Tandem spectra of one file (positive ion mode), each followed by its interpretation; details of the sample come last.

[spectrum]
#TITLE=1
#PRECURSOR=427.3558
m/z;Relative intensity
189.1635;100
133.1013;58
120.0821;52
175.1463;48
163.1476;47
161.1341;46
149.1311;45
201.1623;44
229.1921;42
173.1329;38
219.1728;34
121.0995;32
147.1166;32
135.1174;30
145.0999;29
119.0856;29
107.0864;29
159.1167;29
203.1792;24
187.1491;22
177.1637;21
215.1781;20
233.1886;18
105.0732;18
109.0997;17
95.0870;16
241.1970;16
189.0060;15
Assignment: By mass alone: 173.1329 C13H17+, 163.1476 C12H19+, 159.1167 C12H15+, 147.1166 C11H15+, 133.1013 C10H13+, 119.0856 C9H11+. RT = 499 s

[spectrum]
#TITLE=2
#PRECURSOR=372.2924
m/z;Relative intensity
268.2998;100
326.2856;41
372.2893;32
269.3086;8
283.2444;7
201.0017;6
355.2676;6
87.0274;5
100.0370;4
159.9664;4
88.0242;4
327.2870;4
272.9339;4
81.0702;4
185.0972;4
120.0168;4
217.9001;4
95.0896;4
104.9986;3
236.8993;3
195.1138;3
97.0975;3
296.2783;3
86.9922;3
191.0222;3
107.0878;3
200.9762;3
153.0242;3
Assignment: Ion formula probably C21H42NO2S+. A better scan would help confirm this. (p = 0.78). RT = 490 s.
Candidates for C21H41NO2S [M+H]+, with the chance of each: 2-(octadec-9-enylamino)-3-sulfanylpropanoic acid, CCCCCCCCC=CCCCCCCCCNC(CS)C(=O)O: 0.12 | not listed: 0.88
Peak assignments: 372.2893 = precursor | 355.2676 = C21H39O2S+ loss of NH3 | 283.2444 = C18H35S+ loss of C3H7NO2 | 268.2998 = C18H38N+

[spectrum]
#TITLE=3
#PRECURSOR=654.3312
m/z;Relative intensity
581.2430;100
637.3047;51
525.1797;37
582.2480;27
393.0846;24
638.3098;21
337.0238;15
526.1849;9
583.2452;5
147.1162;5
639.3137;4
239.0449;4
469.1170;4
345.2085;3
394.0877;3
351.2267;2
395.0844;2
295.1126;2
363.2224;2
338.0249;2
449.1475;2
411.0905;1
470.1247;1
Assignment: Ion formula probably C33H54NO8P2+. The call may need more than this one scan. (p = 0.67). RT = 487 s.
Candidates for C33H50O8P2 [M+NH4]+, with the chance of each: CC(C)(C)c1ccc(OP2(=O)OCC3(CO2)COP(=O)(Oc2ccc(C(C)(C)C)cc2C(C)(C)C)OC3)c(C(C)(C)C)c1: 0.34 | not listed: 0.66
Peak assignments: 637.3047 = C33H51O8P2+ loss of NH3 | 581.2430 = C29H43O8P2+ loss of C4H11N | 525.1797 = C25H35O8P2+ | 393.0846 = C15H23O8P2+ | 337.0238 = C11H15O8P2+ | 239.0449 = C4H17O7P2+ | 147.1162 = C11H15+

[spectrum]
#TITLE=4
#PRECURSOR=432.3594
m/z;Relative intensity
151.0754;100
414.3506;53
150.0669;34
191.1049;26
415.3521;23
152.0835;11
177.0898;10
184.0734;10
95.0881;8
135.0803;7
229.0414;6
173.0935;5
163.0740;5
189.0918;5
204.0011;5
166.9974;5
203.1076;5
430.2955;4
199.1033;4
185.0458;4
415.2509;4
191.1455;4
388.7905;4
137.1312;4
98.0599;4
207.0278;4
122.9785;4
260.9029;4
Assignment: By mass alone: 135.0803 C9H11O+. Ranked ion formulas (unconfirmed): C24H51NO3P+, score 0.28. RT = 511 s

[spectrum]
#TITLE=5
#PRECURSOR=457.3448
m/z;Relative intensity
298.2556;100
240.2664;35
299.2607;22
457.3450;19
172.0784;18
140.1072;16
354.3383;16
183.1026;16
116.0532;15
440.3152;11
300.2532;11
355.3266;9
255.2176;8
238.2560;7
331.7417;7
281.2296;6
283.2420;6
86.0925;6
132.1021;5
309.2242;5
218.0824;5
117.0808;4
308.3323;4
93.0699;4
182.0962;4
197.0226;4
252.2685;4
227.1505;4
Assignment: By mass alone: 140.1072 C8H14NO+, 132.1021 C6H14NO2+. RT = 523 s

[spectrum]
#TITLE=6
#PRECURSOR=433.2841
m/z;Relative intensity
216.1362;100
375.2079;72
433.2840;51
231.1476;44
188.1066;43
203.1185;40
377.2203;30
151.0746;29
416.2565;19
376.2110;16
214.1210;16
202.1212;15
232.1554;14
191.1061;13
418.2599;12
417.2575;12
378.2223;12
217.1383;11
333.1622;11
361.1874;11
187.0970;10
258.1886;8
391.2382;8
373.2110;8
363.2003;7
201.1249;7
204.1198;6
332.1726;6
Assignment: Ion formula probably C28H37N2O2+. A better scan would help confirm this. RT = 516 s

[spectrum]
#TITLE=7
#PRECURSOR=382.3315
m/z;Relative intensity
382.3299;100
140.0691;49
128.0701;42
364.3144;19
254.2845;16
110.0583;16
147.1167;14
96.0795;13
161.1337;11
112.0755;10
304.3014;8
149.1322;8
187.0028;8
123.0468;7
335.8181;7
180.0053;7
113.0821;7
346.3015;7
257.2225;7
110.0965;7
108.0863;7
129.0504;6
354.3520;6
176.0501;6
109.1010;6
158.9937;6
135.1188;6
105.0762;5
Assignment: Ion formula probably C23H44NO3+. A better scan would help confirm this. RT = 524 s

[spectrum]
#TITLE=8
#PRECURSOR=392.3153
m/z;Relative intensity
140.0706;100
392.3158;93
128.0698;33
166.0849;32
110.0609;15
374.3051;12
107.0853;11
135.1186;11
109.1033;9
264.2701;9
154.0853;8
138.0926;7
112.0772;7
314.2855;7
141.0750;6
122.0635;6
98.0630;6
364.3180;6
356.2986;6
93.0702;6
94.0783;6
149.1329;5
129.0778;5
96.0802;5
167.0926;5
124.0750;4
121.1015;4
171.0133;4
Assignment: Ion formula C24H42NO3+; adduct and structure open. A better scan would help confirm this. (p = 0.97). RT = 484 s.
Peak assignments: 392.3158 = precursor | 374.3051 = C24H40NO2+ loss of H2O | 154.0853 = C8H12NO2+ | 149.1329 = C11H17+ | 140.0706 = C7H10NO2+ | 128.0698 = C6H10NO2+ | 124.0750 = C7H10NO+ | 121.1015 = C9H13+ | 110.0609 = C6H8NO+ | 107.0853 = C8H11+ | 96.0802 = C6H10N+ | 93.0702 = C7H9+

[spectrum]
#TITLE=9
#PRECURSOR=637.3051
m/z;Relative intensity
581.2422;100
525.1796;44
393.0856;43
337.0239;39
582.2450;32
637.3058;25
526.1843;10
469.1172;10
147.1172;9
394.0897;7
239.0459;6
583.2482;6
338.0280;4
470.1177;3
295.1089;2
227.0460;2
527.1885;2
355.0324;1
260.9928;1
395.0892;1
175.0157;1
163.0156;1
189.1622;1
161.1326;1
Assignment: Ion formula probably C33H51O8P2+. (p = 0.58). RT = 486 s.
Candidates for C33H50O8P2 [M+H]+, with the chance of each: CC(C)(C)c1ccc(OP2(=O)OCC3(CO2)COP(=O)(Oc2ccc(C(C)(C)C)cc2C(C)(C)C)OC3)c(C(C)(C)C)c1: 0.47 | not listed: 0.53
Peak assignments: 637.3058 = precursor | 581.2422 = C29H43O8P2+ loss of C4H8 | 525.1796 = C25H35O8P2+ | 469.1172 = C21H27O8P2+ | 393.0856 = C15H23O8P2+ | 337.0239 = C11H15O8P2+ | 239.0459 = C11H12O4P+ | 147.1172 = C11H15+

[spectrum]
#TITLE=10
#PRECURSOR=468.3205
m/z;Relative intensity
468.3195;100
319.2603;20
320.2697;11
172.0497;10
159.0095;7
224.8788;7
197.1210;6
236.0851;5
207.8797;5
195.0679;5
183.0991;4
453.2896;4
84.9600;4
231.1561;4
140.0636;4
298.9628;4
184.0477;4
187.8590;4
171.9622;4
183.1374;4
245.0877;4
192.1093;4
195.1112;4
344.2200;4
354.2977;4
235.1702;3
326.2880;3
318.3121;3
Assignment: Ion formula probably C28H42N3O3+. RT = 496 s

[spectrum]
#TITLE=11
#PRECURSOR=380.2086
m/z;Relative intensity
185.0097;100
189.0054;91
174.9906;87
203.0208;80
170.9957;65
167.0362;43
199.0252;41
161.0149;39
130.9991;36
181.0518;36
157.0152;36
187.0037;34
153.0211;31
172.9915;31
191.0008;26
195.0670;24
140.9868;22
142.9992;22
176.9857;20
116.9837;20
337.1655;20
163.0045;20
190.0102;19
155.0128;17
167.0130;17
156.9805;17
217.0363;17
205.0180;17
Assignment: Reads as metal adduct ion. (p = 0.60). RT = 503 s

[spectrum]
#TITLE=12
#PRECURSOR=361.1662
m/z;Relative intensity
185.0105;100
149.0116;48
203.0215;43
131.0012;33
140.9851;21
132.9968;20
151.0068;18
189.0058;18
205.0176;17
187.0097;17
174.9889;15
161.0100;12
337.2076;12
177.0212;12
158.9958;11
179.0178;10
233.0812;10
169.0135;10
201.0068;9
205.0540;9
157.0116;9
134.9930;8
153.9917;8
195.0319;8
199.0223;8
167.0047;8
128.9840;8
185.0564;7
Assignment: Reads as metal adduct ion. A better scan would help confirm this. (p = 0.78). RT = 481 s

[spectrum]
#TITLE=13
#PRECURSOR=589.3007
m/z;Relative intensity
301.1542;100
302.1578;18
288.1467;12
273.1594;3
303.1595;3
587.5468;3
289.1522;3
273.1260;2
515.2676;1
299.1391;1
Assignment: Tentatively CCC1=C(C)C(=O)NC1=Cc1[nH]c(Cc2[nH]c(CC3=NC(=O)C(C)=C3CC)c(CCC(=O)O)c2C)c(C)c1CCC(=O)O or a related isomer (C33H40N4O6, [M+H]+). Likely class: Tetrapyrroles and derivatives. (p = 0.51). RT = 535 s.
Candidates for C33H40N4O6 [M+H]+, with the chance of each: CCC1=C(C)C(=Cc2[nH]c(Cc3[nH]c(C=C4NC(=O)C(CC)=C4C)c(C)c3CCC(=O)O)c(CCC(=O)O)c2C)NC1=O: 0.25 | CCC1=C(C)C(=Cc2[nH]c(Cc3[nH]c(C=C4NC(=O)C(C)=C4CC)c(C)c3CCC(=O)O)c(CCC(=O)O)c2C)NC1=O: 0.20 | CCC1=C(C)C(=O)N=C1Cc1[nH]c(Cc2[nH]c(CC3=NC(=O)C(C)=C3CC)c(C)c2CCC(=O)O)c(CCC(=O)O)c1C: 0.06 | CCC1=C(C)C(=O)NC1=Cc1[nH]c(Cc2[nH]c(CC3=NC(=O)C(C)=C3CC)c(CCC(=O)O)c2C)c(C)c1CCC(=O)O: 0.04 | not listed: 0.45
Peak assignments: 301.1542 = C17H21N2O3+ | 288.1467 = C16H20N2O3+•

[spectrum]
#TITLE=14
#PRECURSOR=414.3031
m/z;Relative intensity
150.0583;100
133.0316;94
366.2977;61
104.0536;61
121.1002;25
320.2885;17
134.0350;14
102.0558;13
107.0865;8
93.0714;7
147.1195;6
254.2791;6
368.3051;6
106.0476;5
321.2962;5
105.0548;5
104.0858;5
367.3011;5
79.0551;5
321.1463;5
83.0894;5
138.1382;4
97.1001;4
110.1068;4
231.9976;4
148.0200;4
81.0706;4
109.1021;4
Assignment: Likely the lipid FA 18:1 amide of methionine (C23H43NO3S, [M+H]+). A better scan would help confirm this. (p = 0.71). RT = 483 s.
Peak assignments: 150.0583 = C5H12NO2S+ | 147.1195 = C8H19S+ | 133.0316 = C5H9O2S+ | 121.1002 = C9H13+ | 104.0536 = C4H10NS+ | 97.1001 = C7H13+ | 79.0551 = C6H7+

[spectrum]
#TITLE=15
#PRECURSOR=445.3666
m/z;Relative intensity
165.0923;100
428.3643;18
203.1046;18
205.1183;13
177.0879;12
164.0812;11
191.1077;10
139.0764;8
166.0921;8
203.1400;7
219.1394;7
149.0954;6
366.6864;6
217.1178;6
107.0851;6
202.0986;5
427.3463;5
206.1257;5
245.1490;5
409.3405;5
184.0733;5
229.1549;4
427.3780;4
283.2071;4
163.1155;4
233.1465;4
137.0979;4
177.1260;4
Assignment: Ion formula C29H49O3+; adduct and structure open. A better scan would help confirm this. RT = 525 s

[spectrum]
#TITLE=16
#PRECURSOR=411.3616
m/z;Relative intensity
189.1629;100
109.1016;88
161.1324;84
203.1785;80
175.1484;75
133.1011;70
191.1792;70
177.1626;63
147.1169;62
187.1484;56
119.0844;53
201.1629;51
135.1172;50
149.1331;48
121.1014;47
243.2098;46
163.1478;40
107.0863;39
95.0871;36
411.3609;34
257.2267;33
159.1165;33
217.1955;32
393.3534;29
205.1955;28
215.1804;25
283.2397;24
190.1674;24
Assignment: Ion C29H47O+, likely [M+H]+ of C29H46O; structure open. Likely class: Prenol lipids. (p = 0.83). RT = 486 s.
Candidates for C29H46O [M+H]+, with the chance of each: CC1(C)CCC2CCC3(C)C(=CCC4C5(C)CCC(=O)C(C)(C)C5CCC43C)C2C1: 0.29 | CC1CCC2(C)CCC3(C)C(=CCC4C5(C)CCC(=O)C(C)C5CCC43C)C2C1C: 0.03 | not listed: 0.68
Peak assignments: 411.3609 = precursor | 257.2267 = C19H29+ | 243.2098 = C18H27+ | 217.1955 = C16H25+ | 205.1955 = C15H25+ | 203.1785 = C15H23+ | 201.1629 = C15H21+ | 191.1792 = C14H23+ | 189.1629 = C14H21+ | 187.1484 = C14H19+ | 177.1626 = C13H21+ | 175.1484 = C13H19+ | 163.1478 = C12H19+ | 161.1324 = C12H17+ | 159.1165 = C12H15+ | 149.1331 = C11H17+ | 147.1169 = C11H15+ | 135.1172 = C10H15+ | 133.1011 = C10H13+ | 121.1014 = C9H13+ | 109.1016 = C8H13+ | 107.0863 = C8H11+

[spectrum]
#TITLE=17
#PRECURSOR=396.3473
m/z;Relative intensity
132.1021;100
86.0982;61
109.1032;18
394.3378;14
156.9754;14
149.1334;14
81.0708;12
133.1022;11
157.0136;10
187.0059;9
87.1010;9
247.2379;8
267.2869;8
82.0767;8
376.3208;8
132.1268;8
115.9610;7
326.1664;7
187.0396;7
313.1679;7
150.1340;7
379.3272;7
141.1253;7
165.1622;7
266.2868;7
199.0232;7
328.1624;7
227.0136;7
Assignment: Likely the lipid FA 18:1 amide of leucine (C24H45NO3, [M+H]+). RT = 498 s

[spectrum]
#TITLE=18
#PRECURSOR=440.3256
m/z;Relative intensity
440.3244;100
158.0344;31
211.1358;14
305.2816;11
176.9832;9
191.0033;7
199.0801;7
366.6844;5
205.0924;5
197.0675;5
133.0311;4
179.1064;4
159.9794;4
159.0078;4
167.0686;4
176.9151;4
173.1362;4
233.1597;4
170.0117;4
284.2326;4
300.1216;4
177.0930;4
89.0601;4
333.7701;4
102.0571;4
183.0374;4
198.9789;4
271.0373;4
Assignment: By mass alone: 89.0601 C4H9O2+. RT = 495 s

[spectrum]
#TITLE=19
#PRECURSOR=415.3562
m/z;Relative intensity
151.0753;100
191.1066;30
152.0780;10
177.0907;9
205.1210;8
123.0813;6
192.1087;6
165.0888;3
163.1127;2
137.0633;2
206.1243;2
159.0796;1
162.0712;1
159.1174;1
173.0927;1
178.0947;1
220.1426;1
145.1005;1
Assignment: Ion C28H47O2+, likely [M+H]+ of C28H46O2; structure open. Likely class: Prenol lipids. (p = 0.70). RT = 511 s.
Candidates for C28H46O2 [M+H]+, with the chance of each: CC(C)=CCCC(C)CCCC(C)CCCC1(C)CCc2cc(O)c(C)c(C)c2O1: 0.28 | CC(C)=CCCC(C)CCCC(C)CCCC1(C)CCc2c(C)c(O)cc(C)c2O1: 0.13 | not listed: 0.59
Peak assignments: 191.1066 = C12H15O2+ | 177.0907 = C11H13O2+ | 151.0753 = C9H11O2+ | 123.0813 = C8H11O+

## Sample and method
Species: Mus musculus
MS platform: impact
Health: healthy
Extract: methanol-water (1:1)
Material: caecum tissue
Method: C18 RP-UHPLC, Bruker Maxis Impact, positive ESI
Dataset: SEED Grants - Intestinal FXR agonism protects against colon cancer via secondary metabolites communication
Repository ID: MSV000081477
